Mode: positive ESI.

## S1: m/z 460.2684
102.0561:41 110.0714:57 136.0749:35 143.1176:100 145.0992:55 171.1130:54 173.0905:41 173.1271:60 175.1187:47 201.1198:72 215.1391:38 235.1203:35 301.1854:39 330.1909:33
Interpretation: No confident match or formula. tR 180 s.

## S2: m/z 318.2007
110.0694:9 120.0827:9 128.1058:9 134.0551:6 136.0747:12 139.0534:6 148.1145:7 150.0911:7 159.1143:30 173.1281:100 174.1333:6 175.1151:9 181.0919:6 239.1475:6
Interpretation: Ion formula probably C14H28N3O5+. Estimated probability 0.52. tR 150 s.
Peaks: 128.1058 C7H14NO+ (loss of C7H14N2O4); 134.0551 C3H8N3O3+ (loss of C11H20O2); 136.0747 C8H10NO+ (loss of C6H18N2O4); 139.0534 C11H7+ (loss of C3H21N3O5); 150.0911 C9H12NO+ (loss of C5H16N2O4); 173.1281 C8H17N2O2+ (loss of C6H11NO3)
Ranked candidates for C14H27N3O5 [M+H]+: Ser-Leu-Val, CC(C)CC(NC(=O)C(N)CO)C(=O)NC(C(=O)O)C(C)C (23%); none of these (77%)

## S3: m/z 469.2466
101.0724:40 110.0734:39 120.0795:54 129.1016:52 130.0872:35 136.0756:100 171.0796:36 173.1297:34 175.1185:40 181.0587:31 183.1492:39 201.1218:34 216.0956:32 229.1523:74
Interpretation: Fragments with one fitting formula: 130.0872 C6H12NO2+. tR 180 s.

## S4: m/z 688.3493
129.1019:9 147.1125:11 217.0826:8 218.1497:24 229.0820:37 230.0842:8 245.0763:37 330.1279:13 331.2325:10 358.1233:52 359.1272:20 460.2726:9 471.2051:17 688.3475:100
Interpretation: No annotation. tR 157 s.

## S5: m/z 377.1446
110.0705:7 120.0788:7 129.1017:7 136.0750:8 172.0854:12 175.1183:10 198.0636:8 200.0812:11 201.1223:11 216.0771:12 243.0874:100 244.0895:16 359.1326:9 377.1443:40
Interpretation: [M+H]+ of C17H20N4O6, probably Riboflavin, Cc1cc2nc3c(=O)[nH]c(=O)nc-3n(CC(O)C(O)C(O)CO)c2cc1C. Class: Pteridines and derivatives. Estimated probability 0.70. tR 169 s.
Peaks: 110.0705 C5H8N3+; 129.1017 C6H13N2O+; 136.0750 C8H10NO+; 175.1183 C6H15N4O2+; 200.0812 C11H10N3O+ (loss of C6H11NO5); 201.1223 C9H17N2O3+ (loss of C8H4N2O3); 216.0771 C11H10N3O2+ (loss of C6H11NO4); 359.1326 C17H19N4O5+ (loss of H2O); 377.1443 C17H21N4O6+ (precursor)
Ranked candidates for C17H20N4O6 [M+H]+: Riboflavin, Cc1cc2nc3c(=O)[nH]c(=O)nc-3n(CC(O)C(O)C(O)CO)c2cc1C (70%); Cc1cc2nc(-c3nnco3)c(=O)n(CC(O)C(O)C(O)CO)c2cc1C (7%); Cc1cc2nc3[nH]c(=O)n(CC(O)C(O)C(O)CO)c(=O)c3nc2cc1C (5%); Cc1cccc2c1nc1c(=O)n(C)c(=O)nc-1n2CC(O)C(O)C(O)CO (4%); none of these (14%)

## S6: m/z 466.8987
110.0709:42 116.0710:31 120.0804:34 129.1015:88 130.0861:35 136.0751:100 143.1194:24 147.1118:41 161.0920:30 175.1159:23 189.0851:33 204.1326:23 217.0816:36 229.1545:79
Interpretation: Fragments with one fitting formula: 147.1118 C6H15N2O2+, 120.0804 C8H10N+, 116.0710 C5H10NO2+. tR 179 s.

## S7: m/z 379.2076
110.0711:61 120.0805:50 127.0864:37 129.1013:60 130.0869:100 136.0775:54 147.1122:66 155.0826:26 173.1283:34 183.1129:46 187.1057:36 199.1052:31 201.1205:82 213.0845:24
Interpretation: Fragments with one fitting formula: 147.1122 C6H15N2O2+, 130.0869 C6H12NO2+, 120.0805 C8H10N+. tR 164 s.

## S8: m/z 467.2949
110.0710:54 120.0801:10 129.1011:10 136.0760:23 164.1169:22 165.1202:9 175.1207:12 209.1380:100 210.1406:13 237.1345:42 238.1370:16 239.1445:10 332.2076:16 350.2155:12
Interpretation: Fragments with one fitting formula: 120.0801 C8H10N+. tR 138 s.

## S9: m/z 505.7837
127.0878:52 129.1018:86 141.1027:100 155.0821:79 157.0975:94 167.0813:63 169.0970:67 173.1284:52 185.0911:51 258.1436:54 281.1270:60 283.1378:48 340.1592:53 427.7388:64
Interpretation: Precursor loses C6H6 to 427.7388. Fragments with one fitting formula: 141.1027 C7H13N2O+. tR 160 s.

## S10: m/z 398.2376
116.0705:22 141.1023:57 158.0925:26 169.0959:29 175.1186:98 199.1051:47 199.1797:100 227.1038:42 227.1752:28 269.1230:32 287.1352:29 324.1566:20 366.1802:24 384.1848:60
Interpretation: Fragments with one fitting formula: 116.0705 C5H10NO2+. tR 169 s.

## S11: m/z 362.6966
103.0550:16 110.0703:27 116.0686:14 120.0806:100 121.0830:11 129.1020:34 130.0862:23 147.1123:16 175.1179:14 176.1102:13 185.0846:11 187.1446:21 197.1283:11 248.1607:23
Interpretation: Fragments with one fitting formula: 147.1123 C6H15N2O2+, 120.0806 C8H10N+, 103.0550 C8H7+. tR 183 s.

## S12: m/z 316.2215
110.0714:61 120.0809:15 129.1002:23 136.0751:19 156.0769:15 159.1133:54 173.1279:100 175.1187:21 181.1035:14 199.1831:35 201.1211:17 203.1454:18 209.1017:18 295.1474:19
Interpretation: Ion formula probably C15H30N3O4+. This spectrum alone may not be enough to confirm it. tR 148 s.

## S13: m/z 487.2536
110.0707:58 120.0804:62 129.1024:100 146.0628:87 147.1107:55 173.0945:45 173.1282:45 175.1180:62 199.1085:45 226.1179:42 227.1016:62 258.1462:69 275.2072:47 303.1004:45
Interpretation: Fragments with one fitting formula: 120.0804 C8H10N+, 110.0707 C5H8N3+. tR 173 s.

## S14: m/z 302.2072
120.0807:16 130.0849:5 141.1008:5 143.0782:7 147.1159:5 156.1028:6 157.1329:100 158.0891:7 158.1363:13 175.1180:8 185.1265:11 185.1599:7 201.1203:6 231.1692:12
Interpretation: Likely formula C14H27N3O4 ([M+H]+, ion C14H28N3O4+). Class: Carboxylic acids and derivatives. Estimated probability 0.88. tR 157 s.
Peaks: 120.0807 C8H10N+ (loss of C6H18N2O4); 147.1159 C11H15+ (loss of C3H13N3O4); 156.1028 C8H14NO2+ (loss of C6H14N2O2); 157.1329 C8H17N2O+ (loss of C6H11NO3); 231.1692 C11H23N2O3+ (loss of C3H5NO)
Ranked candidates for C14H27N3O4 [M+H]+: Ala-Ile-Val, CCC(C)C(NC(=O)C(C)N)C(=O)NC(C(=O)O)C(C)C (23%); Ala-Leu-Val, CC(C)CC(NC(=O)C(C)N)C(=O)NC(C(=O)O)C(C)C (17%); Leu-Ala-Val, CC(C)CC(N)C(=O)NC(C)C(=O)NC(C(=O)O)C(C)C (14%); Ile-Ala-Val, CCC(C)C(N)C(=O)NC(C)C(=O)NC(C(=O)O)C(C)C (3%); none of these (43%)

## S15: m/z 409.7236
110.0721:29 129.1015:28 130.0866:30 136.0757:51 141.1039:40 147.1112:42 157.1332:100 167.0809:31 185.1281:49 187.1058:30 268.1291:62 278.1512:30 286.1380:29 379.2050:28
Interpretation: Fragments with one fitting formula: 130.0866 C6H12NO2+. tR 153 s.

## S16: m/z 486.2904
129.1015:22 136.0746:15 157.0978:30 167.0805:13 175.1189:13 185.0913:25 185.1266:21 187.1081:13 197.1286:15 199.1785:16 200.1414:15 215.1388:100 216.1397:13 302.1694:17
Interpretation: Likely formula C22H39N5O7 ([M+H]+, ion C22H40N5O7+). Class: Polypeptides. Estimated probability 0.81. tR 183 s.
Peaks: 129.1015 C6H13N2O+; 136.0746 C8H10NO+; 157.0978 C7H13N2O2+; 167.0805 C8H11N2O2+; 175.1189 C6H15N4O2+; 185.0913 C8H13N2O3+; 187.1081 C8H15N2O3+; 197.1286 C10H17N2O2+; 215.1388 C10H19N2O3+; 302.1694 C13H24N3O5+ (loss of C9H16N2O2)

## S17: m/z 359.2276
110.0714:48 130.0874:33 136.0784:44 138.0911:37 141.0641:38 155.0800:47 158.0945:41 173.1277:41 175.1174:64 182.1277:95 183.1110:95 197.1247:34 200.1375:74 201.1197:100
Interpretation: Ion formula probably C16H31N4O5+. This spectrum alone may not be enough to confirm it. tR 135 s.

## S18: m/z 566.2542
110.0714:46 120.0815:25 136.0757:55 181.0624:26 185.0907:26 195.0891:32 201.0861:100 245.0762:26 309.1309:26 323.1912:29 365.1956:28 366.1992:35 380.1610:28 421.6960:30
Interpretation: Fragments with one fitting formula: 120.0815 C8H10N+. tR 151 s.

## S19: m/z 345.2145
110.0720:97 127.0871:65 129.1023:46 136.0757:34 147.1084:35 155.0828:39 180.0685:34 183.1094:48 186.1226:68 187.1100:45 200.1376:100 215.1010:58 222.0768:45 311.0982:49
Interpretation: Fragments with one fitting formula: 127.0871 C6H11N2O+. tR 148 s.

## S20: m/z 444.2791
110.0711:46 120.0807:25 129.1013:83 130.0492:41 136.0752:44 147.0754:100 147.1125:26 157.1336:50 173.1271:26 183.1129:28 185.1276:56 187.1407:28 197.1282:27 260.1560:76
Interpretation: Fragments with one fitting formula: 147.0754 C5H11N2O3+, 130.0492 C5H8NO3+, 120.0807 C8H10N+. tR 178 s.

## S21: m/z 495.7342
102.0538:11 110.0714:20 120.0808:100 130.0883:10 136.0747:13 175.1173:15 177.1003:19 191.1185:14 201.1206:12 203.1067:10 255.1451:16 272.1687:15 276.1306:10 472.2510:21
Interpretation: Fragments with one fitting formula: 120.0808 C8H10N+, 102.0538 C4H8NO2+. tR 160 s.

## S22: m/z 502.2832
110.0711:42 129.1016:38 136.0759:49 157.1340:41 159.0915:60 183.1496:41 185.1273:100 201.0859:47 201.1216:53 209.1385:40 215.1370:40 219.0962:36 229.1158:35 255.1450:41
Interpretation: Fragments with one fitting formula: 159.0915 C10H11N2+, 157.1340 C8H17N2O+. tR 181 s.

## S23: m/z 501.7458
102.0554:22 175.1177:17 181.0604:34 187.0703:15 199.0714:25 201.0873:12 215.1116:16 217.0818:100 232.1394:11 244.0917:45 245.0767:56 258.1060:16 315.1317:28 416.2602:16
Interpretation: Fragments with one fitting formula: 102.0554 C4H8NO2+. tR 168 s.

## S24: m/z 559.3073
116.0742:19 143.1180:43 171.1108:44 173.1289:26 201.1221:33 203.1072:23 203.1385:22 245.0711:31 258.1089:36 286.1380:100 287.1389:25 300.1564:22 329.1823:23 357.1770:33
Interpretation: Unassigned. tR 161 s.

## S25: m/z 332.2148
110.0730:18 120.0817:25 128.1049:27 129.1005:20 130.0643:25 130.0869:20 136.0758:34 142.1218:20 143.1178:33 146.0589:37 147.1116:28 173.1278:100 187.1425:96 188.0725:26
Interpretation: Ion formula probably C15H30N3O5+. A better scan would help confirm this. Estimated probability 0.52. tR 147 s.
Peaks: 120.0817 C8H10N+; 130.0643 C9H8N+; 130.0869 C6H12NO2+; 136.0758 C8H10NO+ (loss of C7H20N2O4); 142.1218 C8H16NO+ (loss of C7H14N2O4); 143.1178 C7H15N2O+ (loss of C8H15NO4); 146.0589 C9H8NO+ (loss of C6H22N2O4); 147.1116 C6H15N2O2+ (loss of C9H15NO3); 173.1278 C8H17N2O2+ (loss of C7H13NO3); 187.1425 C9H19N2O2+ (loss of C6H11NO3)
Ranked candidates for C15H29N3O5 [M+H]+: Thr-Val-Ile, CCC(C)C(NC(=O)C(NC(=O)C(N)C(C)O)C(C)C)C(=O)O (8%); Thr-Val-Leu, CC(C)CC(NC(=O)C(NC(=O)C(N)C(C)O)C(C)C)C(=O)O (8%); none of these (84%)

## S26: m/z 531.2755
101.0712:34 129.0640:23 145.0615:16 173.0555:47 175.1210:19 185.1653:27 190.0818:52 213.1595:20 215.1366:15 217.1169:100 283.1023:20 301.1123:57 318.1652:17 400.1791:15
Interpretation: Fragments with one fitting formula: 101.0712 C4H9N2O+. tR 151 s.

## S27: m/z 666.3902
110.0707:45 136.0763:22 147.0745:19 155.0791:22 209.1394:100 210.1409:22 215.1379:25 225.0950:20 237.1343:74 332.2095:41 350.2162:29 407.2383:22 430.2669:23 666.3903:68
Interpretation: Likely formula C30H51N9O8 ([M+H]+, ion C30H52N9O8+). A better scan would help confirm this. Estimated probability 0.87. tR 184 s.
Peaks: 110.0707 C5H8N3+; 136.0763 C8H10NO+; 215.1379 C10H19N2O3+; 666.3903 C30H52N9O8+ (precursor)

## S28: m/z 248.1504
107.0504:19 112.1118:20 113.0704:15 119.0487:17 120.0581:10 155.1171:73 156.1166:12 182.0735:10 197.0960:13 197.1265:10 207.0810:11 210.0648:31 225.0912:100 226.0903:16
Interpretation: Fragments with one fitting formula: 113.0704 C5H9N2O+, 112.1118 C7H14N+. tR 178 s.

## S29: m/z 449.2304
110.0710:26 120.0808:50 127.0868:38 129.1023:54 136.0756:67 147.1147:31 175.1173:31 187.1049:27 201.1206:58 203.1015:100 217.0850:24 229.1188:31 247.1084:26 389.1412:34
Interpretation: Fragments with one fitting formula: 120.0808 C8H10N+. tR 159 s.

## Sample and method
Species: Mus musculus
Instrument: maXis
Preparation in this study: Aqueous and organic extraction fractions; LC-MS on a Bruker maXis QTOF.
Study design: Control mouse dataset with aqueous (A) and organic (B) extraction fractions of numbered samples, plus chow, stool, control and QC samples. Runs are triplicate injections of each sample.
Extract: aqueous
Dataset: Mouse dataset
Tags: Mouse
Accession: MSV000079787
